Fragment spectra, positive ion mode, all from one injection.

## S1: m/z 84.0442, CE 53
(56.050 53.0%) [C3H6N+ (CO lost)], (82.076 8.6%), (84.045 100.0%) [C4H6NO+ (precursor)]
Ion C4H6NO+, likely [M+H]+ of C4H5NO; structure open. The spectrum may be mixed. It comes off at 1245 s.

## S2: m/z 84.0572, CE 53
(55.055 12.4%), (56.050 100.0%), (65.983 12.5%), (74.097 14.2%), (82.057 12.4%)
Unassigned. The spectrum may be mixed. It comes off at 1298 s.

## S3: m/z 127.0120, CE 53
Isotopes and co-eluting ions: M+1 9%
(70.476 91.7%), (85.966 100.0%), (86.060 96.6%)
Ion formula probably C7H6Cl+. The selected precursor is its M+2 isotope peak. It comes off at 1311 s.

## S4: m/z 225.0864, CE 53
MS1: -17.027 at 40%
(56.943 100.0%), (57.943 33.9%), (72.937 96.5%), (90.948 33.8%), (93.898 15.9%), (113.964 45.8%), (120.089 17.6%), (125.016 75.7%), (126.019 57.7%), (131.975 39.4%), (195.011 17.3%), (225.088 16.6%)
Ion formula C12H15ClNO+; adduct and structure open. The selected precursor is its M+1 isotope peak. It comes off at 1394 s.

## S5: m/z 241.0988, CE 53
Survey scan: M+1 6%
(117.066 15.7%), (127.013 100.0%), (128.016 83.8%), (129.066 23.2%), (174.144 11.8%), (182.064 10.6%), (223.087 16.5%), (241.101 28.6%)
Unknown. It comes off at 1535 s.

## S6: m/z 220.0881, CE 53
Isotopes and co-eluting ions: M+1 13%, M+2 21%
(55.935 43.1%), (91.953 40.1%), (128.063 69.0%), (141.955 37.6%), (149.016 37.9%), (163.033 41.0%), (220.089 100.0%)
Ion formula C13H15ClN+; adduct and structure open. This ion alone may not settle the call. It comes off at 1549 s.

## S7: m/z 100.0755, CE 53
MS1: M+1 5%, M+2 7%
(58.029 22.2%) [C2H4NO+ (C3H6 lost)], (60.045 100.0%) [C2H6NO+ (C3H4 lost)], (77.176 12.4%), (82.783 10.8%)
Ion formula C5H10NO+; adduct and structure open. It comes off at 1618 s.

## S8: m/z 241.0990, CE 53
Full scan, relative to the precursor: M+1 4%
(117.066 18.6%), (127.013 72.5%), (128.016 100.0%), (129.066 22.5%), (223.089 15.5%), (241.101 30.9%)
Neutral losses: H2O to 223.089. It comes off at 1628 s.

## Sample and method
Organism or sample type: Rattus norvegicus
MS platform: Thermo Q Exactive Orbitrap
Health: control (group housed)
Time: 3 weeks treatment
Treatment: vehicle (saline)
Material: serum
Run details: group: Control; chromatography: HILIC; SeQuant ZIC-HILIC (150 x 2.1mm,5um)
Data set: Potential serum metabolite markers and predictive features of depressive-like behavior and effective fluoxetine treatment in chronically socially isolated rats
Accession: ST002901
